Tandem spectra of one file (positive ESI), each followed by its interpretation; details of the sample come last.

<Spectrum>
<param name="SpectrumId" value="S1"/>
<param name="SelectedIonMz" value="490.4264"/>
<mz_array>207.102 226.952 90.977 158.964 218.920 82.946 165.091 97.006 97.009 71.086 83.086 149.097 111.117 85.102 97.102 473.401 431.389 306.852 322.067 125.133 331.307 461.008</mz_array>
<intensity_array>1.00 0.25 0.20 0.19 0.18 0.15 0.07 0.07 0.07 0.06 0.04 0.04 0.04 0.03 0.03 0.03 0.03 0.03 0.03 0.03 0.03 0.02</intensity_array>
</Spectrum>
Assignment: alpha-TOCHOPHERYL ACETATE, CC(=O)Oc1c(C)c(C)c2c(c1C)CCC(C)(CCCC(C)CCCC(C)CCCC(C)C)O2 or a close isomer (C31H52O3, [M+NH4]+). Likely class: Prenol lipids. A better scan would help confirm this. Confidence 0.92. Elutes at 10.6 min. Collision energy 27.5.
Peak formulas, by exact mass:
207.102: C12H15O3+
165.091: C10H13O2+
149.097: C10H13O+
83.086: C6H11+
71.086: C5H11+
Chance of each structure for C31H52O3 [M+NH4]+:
alpha-TOCHOPHERYL ACETATE, CC(=O)Oc1c(C)c(C)c2c(c1C)CCC(C)(CCCC(C)CCCC(C)CCCC(C)C)O2 0.21
CC(=O)Oc1c(C)c(C)c(O)c(CCC(C)=CCCC(C)CCCC(C)CCCC(C)C)c1C 0.10
CC(=O)Oc1c(C)c(C)c2c(c1C)CCC(C)(CCCCC(C)CCCC(C)CCC(C)C)O2 0.08
CCCCCCCCCCCCCCCCC1(C)CCc2c(C)c(OC(C)=O)c(C)c(C)c2O1 0.06
CCC(C)CCCC(C)CCCC(C)CCC1(C)CCc2c(C)c(OC(C)=O)c(C)c(C)c2O1 0.04
something else 0.51

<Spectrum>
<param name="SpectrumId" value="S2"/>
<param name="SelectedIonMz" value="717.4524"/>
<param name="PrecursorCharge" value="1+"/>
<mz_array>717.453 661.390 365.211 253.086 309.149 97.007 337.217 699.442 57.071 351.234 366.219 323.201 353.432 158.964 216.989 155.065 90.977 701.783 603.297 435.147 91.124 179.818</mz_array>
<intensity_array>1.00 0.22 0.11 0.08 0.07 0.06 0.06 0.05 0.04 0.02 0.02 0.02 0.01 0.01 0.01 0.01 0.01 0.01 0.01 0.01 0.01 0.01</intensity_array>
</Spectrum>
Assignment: Neutral losses: H2O to 699.442, C4H8 to 661.390. No formula scored well. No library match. Elutes at 10.6 min. Collision energy 27.5.

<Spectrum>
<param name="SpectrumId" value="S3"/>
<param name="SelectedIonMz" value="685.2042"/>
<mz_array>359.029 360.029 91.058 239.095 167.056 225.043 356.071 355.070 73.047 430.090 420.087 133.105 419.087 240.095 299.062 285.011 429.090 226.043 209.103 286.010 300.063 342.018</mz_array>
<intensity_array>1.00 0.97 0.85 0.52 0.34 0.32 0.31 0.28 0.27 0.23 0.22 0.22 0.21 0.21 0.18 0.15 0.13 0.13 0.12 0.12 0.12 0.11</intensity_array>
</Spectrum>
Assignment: No formula scored well. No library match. The spectrum may be mixed. Elutes at 11.9 min. Collision energy 27.5.

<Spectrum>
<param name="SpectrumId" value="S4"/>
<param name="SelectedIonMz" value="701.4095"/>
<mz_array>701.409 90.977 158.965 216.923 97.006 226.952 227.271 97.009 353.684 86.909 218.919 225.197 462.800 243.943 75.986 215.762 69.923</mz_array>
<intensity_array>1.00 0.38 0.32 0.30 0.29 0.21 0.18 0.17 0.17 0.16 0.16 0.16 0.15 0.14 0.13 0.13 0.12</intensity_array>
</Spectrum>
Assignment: Ion formula probably C42H63KO4P+. This ion alone may not settle the call. Much of the strong signal is not assigned to this ion. Elutes at 12.0 min. Collision energy 27.5.

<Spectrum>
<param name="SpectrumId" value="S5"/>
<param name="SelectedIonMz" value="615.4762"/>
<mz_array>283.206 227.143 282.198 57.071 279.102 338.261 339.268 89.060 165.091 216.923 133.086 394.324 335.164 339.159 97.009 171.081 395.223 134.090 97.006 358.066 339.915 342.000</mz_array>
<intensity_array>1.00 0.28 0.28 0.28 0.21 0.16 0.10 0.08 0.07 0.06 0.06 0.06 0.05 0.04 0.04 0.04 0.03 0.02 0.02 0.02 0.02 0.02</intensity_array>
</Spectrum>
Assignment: Fragments with one fitting formula: 133.086 C6H13O3+, 89.060 C4H9O2+. No formula scored well. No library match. Elutes at 12.1 min. Collision energy 27.5.

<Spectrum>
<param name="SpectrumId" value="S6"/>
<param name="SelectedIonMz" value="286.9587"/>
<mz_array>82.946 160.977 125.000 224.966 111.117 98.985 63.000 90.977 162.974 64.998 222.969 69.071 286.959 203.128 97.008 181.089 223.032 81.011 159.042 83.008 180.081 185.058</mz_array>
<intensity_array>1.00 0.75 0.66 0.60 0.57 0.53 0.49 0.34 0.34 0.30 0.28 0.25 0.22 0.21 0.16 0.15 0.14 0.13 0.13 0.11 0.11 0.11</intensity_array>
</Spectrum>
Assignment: Ion formula C6H13Cl3O4P+; adduct and structure open. The selected precursor is its M+2 isotope peak. The spectrum may be mixed. Elutes at 12.7 min. Collision energy 27.5.

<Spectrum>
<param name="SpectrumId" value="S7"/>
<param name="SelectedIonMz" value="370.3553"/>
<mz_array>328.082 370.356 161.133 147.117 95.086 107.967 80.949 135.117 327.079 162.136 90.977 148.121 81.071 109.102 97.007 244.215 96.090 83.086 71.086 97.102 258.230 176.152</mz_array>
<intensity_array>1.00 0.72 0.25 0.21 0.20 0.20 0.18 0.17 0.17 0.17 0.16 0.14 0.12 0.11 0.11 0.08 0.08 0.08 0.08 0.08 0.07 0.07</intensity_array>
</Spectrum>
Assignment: Ion formula C27H45+; adduct and structure open. The selected precursor is its M+1 isotope peak. Elutes at 13.1 min. Collision energy 27.5.

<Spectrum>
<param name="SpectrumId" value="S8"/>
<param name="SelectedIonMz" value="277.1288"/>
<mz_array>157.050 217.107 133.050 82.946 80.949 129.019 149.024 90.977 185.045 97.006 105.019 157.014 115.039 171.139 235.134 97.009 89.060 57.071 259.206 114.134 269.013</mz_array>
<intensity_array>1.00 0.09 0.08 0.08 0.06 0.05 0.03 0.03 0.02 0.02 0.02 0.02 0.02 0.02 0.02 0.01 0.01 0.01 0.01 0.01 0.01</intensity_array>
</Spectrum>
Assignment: Likely Triethyl citrate, CCOC(=O)CC(O)(CC(=O)OCC)C(=O)OCC (C12H20O7, [M+H]+). Likely class: Carboxylic acids and derivatives. Confidence 0.88. Elutes at 14.9 min. Collision energy 27.5.
Peak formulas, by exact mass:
217.107: C10H17O5+
157.050: C7H9O4+
133.050: C5H9O4+
129.019: C5H5O4+
Chance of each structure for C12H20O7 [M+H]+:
Triethyl citrate, CCOC(=O)CC(O)(CC(=O)OCC)C(=O)OCC 0.88
something else 0.12

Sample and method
Sample origin: Homo sapiens
Acquired on: Thermo Q Exactive Orbitrap
Material: Adipocyte spheroids
Method: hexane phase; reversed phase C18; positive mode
Strain: TERT-hWA
Extract: hexane phase
Treatment: adipogenic differentiation cocktail
Time: day 0
Data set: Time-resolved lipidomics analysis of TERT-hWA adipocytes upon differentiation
